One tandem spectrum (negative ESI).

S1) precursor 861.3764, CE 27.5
523.2913		100 C28H43O9-
89.0244		22 C3H5O3-
101.0244		17 C4H5O3-
71.0138		16 C3H3O2-
73.0295		13 C3H5O2-
113.0247		7 C5H5O3-
149.0458		7 C5H9O5-
524.2955		5
85.0295		4 C4H5O2-
99.0089		4 C4H3O3-
Assignment: Ion formula probably C40H61O20-.

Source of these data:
Source given for the study: Sagittaria trifolia
Acquired on: Q Exactive
Data set: Reference metabolome of Sagittaria trifolia, several tissues, redundant spectra removed
